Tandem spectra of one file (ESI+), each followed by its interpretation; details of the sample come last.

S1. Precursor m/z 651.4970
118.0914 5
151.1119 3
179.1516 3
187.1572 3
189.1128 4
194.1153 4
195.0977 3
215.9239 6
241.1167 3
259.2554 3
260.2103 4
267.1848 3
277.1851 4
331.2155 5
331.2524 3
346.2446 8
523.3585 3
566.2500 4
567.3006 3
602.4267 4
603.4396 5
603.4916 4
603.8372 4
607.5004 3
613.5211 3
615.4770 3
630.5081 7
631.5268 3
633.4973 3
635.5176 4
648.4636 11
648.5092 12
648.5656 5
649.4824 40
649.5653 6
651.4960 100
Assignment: Losses from the precursor: CH4S to 603.4916. Retention 12.9 min.

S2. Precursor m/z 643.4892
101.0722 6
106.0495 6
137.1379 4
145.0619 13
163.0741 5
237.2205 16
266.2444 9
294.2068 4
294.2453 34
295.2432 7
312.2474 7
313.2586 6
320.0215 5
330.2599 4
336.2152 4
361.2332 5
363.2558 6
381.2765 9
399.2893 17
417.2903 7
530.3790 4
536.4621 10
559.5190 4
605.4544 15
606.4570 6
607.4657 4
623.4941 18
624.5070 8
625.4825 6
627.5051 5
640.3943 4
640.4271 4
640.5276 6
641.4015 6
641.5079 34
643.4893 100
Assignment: Losses from the precursor: H2O to 625.4825, 2 H2O to 607.4657. Low-mass fragments fit 106.0495 C3H8NO3+, 101.0722 C4H9N2O+. Retention 12.9 min.

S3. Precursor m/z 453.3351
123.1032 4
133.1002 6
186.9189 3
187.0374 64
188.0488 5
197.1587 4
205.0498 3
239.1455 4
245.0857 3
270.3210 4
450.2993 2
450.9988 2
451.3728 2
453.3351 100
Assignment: Tentative composition C30H45O3+. This scan alone may not settle the call. Retention 12.8 min.

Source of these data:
Source: Mus musculus
MS platform: maXis
Preparation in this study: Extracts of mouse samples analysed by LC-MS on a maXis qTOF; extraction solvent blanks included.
This injection: model: MUP-uPA; genotype: Cd8a knockout
Dataset: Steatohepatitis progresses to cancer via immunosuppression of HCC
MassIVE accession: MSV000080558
